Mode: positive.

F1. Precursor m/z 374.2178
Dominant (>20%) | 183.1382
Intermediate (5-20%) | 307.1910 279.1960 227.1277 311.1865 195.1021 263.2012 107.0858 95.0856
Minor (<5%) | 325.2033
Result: C18H32NO7+; most likely C18H28O7 as [M+NH4]+. No structure assigned. A better scan would help confirm this. (p = 0.78). Retention 9.8 min.
Peak assignments: 311.1865 C17H27O5+ (CH5NO2 lost) | 279.1960 C17H27O3+ (CH5NO4 lost) | 263.2012 C17H27O2+ (CH5NO5 lost) | 227.1277 C12H19O4+ (C6H13NO3 lost) | 195.1021 C11H15O3+ (C7H17NO4 lost) | 183.1382 C11H19O2+ (C7H13NO5 lost) | 107.0858 C8H11+ | 95.0856 C7H11+

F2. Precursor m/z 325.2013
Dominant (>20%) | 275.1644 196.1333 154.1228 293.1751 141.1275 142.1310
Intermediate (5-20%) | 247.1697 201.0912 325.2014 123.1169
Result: C18H29O5+; most likely C18H28O5 as [M+H]+. No structure assigned. (p = 0.72). Retention 9.9 min.
Peak assignments: 325.2014 C18H29O5+ (precursor) | 293.1751 C17H25O4+ (CH4O lost) | 275.1644 C17H23O3+ (CH6O2 lost) | 247.1697 C16H23O2+ (C2H6O3 lost) | 141.1275 C9H17O+ (C9H12O4 lost) | 123.1169 C9H15+

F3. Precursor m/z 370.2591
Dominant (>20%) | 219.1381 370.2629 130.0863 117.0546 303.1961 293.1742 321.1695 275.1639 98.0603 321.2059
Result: Candidate ion formulas, none certain: C20H36NO5+, score 0.70. Assuming C20H36NO5+: main product ions: 321.2059 C19H29O4+, 303.1961 C19H27O3+, 293.1742 C17H25O4+, 275.1639 C17H23O3+, 130.0863 C6H12NO2+, 117.0546 C5H9O3+, 98.0603 C5H8NO+. Retention 9.9 min.

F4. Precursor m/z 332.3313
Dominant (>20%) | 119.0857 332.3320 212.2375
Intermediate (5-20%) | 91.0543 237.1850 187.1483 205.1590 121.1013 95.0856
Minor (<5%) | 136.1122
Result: Tentatively dodecyl-[(4-ethylphenyl)methyl]-dimethylazanium, CCCCCCCCCCCC[N+](C)(C)Cc1ccc(CC)cc1 or a related isomer (C23H42N, [M]+). Likely class: Benzene and substituted derivatives. (p = 0.65). Retention 10.0 min.
Possible structures for C23H42N [M]+ (probability): dodecyl-[(4-ethylphenyl)methyl]-dimethylazanium, CCCCCCCCCCCC[N+](C)(C)Cc1ccc(CC)cc1, p=65% | not listed, p=35%
Peak assignments: 332.3320 C23H42N+ (precursor) | 212.2375 C14H30N+ (C9H12 lost) | 136.1122 C9H14N+ (C14H28 lost) | 121.1013 C9H13+ | 119.0857 C9H11+ | 95.0856 C7H11+ | 91.0543 C7H7+

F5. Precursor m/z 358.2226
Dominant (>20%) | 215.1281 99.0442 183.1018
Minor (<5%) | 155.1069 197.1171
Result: Best ion formula, uncertain: C18H32NO6+. A better scan would help confirm this. (p = 0.80). Retention 10.1 min.
Peak assignments: 215.1281 C11H19O4+ (C7H13NO2 lost) | 183.1018 C10H15O3+ (C8H17NO3 lost) | 99.0442 C5H7O2+

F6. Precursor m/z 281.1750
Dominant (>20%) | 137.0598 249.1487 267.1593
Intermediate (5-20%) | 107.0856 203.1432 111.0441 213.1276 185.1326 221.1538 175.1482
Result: C16H25O4+; most likely C16H24O4 as [M+H]+. No structure assigned. (p = 0.86). Retention 10.2 min.
Peak assignments: 267.1593 C15H23O4+ (CH2 lost) | 249.1487 C15H21O3+ (CH4O lost) | 221.1538 C14H21O2+ (C2H4O2 lost) | 213.1276 C15H17O+ (CH8O3 lost) | 203.1432 C14H19O+ (C2H6O3 lost) | 185.1326 C14H17+ (C2H8O4 lost) | 175.1482 C13H19+ (C3H6O4 lost) | 137.0598 C8H9O2+ (C8H16O2 lost) | 111.0441 C6H7O2+ (C10H18O2 lost) | 107.0856 C8H11+ (C8H14O4 lost)

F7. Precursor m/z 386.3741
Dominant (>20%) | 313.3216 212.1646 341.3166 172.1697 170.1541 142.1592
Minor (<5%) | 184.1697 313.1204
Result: Best ion formula, uncertain: C22H48N3O2+. (p = 0.85). Retention 10.4 min.
Peak assignments: 341.3166 C20H41N2O2+ (C2H7N lost) | 313.3216 C19H41N2O+ (C3H7NO lost) | 212.1646 C12H22NO2+ (C10H26N2 lost) | 172.1697 C10H22NO+ | 170.1541 C10H20NO+ | 142.1592 C9H20N+

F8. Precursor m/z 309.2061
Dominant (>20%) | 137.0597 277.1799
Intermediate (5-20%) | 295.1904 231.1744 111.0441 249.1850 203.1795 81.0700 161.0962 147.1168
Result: C18H29O4+; most likely C18H28O4 as [M+H]+. No structure assigned. (p = 0.80). Retention 10.6 min.
Peak assignments: 295.1904 C17H27O4+ (CH2 lost) | 277.1799 C17H25O3+ (CH4O lost) | 249.1850 C16H25O2+ (C2H4O2 lost) | 231.1744 C16H23O+ (C2H6O3 lost) | 203.1795 C15H23+ (C3H6O4 lost) | 161.0962 C11H13O+ (C7H16O3 lost) | 147.1168 C11H15+ (C7H14O4 lost) | 137.0597 C8H9O2+ (C10H20O2 lost) | 111.0441 C6H7O2+ (C12H22O2 lost) | 81.0700 C6H9+

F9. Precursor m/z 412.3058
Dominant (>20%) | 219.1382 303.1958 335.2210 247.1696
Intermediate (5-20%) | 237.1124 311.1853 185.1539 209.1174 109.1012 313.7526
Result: C23H42NO5+; most likely C23H38O5 as [M+NH4]+. No structure assigned. (p = 0.83). Retention 10.6 min.
Peak assignments: 311.1853 C17H27O5+ (C6H15N lost) | 219.1382 C14H19O2+ (C9H23NO3 lost) | 209.1174 C12H17O3+ | 185.1539 C11H21O2+ | 109.1012 C8H13+

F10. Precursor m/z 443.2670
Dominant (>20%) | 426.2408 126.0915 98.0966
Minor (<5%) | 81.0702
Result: Mass differences fit NH3 to 426.2408. By mass alone: 126.0915 C7H12NO+, 98.0966 C6H12N+. Candidate ion formulas, none certain: C22H40N2O5P+, score 0.23; C27H36N2NaO2+, score 0.19; C24H40KN2O3+, score 0.08. Retention 10.7 min.

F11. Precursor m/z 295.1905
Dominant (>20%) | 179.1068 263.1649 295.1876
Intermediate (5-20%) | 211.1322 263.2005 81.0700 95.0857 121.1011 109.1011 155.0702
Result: C17H27O4+; most likely C17H26O4 as [M+H]+. No structure assigned. (p = 0.87). Retention 10.7 min.
Peak assignments: 295.1876 C17H27O4+ (precursor) | 263.1649 C16H23O3+ (CH4O lost) | 211.1322 C12H19O3+ (C5H8O lost) | 179.1068 C11H15O2+ (C6H12O2 lost) | 155.0702 C8H11O3+ (C9H16O lost) | 121.1011 C9H13+ (C8H14O4 lost) | 109.1011 C8H13+ (C9H14O4 lost) | 95.0857 C7H11+ | 81.0700 C6H9+

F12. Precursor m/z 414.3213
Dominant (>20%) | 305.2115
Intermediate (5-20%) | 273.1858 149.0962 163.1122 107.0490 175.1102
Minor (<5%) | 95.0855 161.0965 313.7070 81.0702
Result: C23H44NO5+; most likely C23H40O5 as [M+NH4]+. No structure assigned. Some main peaks are unassigned, so the spectrum may be mixed. Retention 10.8 min.

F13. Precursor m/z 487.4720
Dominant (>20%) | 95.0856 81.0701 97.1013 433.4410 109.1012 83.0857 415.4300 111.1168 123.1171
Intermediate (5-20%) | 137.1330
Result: Tentatively triacontane-1,3,27,29-tetrol, CC(O)CC(O)CCCCCCCCCCCCCCCCCCCCCCCC(O)CCO or a related isomer (C30H62O4, [M+H]+). Likely class: Fatty Acyls. (p = 0.51). Retention 12.5 min.
Possible structures for C30H62O4 [M+H]+ (probability): triacontane-1,3,27,29-tetrol, CC(O)CC(O)CCCCCCCCCCCCCCCCCCCCCCCC(O)CCO, p=26% | not listed, p=74%
Peak assignments: 433.4410 C30H57O+ (3 H2O lost) | 415.4300 C30H55+ (H8O4 lost) | 137.1330 C10H17+ | 123.1171 C9H15+ | 111.1168 C8H15+ | 109.1012 C8H13+ | 97.1013 C7H13+ | 95.0856 C7H11+ | 83.0857 C6H11+ | 81.0701 C6H9+

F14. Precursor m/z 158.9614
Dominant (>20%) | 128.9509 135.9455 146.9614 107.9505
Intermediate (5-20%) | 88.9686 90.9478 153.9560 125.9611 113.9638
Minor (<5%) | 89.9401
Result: Reads as inorganic or metal-containing ion. (p = 0.80). Retention 13.3 min.

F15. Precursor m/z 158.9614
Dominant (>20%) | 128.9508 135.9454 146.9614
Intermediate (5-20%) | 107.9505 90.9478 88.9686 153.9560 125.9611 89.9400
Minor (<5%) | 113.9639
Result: Reads as inorganic or metal-containing ion. (p = 0.80). Retention 13.4 min.

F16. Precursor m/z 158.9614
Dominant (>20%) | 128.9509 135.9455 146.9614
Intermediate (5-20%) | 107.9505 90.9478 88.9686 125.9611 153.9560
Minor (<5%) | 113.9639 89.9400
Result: Reads as inorganic or metal-containing ion. (p = 0.80). Retention 13.5 min.

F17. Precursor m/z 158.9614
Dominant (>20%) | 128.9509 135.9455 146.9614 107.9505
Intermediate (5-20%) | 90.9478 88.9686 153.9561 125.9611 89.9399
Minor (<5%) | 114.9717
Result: Reads as inorganic or metal-containing ion. (p = 0.80). Retention 13.6 min.

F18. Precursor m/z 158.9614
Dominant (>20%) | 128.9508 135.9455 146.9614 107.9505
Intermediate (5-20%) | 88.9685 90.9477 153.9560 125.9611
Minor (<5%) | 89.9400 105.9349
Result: Reads as inorganic or metal-containing ion. (p = 0.80). Retention 13.7 min.

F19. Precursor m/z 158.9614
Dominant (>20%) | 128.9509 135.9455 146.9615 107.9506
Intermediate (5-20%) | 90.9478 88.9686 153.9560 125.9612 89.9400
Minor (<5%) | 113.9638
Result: Reads as inorganic or metal-containing ion. (p = 0.80). Retention 13.9 min.

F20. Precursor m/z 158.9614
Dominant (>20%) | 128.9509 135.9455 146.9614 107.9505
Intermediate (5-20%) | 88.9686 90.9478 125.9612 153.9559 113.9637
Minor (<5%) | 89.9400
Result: Reads as inorganic or metal-containing ion. (p = 0.80). Retention 13.9 min.

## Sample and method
Source given for the study: Ocean Environmental Samples
MS platform: Q Exactive
Method: Q Exactive LC-MS
Project: 220420 PlumesBlooms EnvMetabOrbi
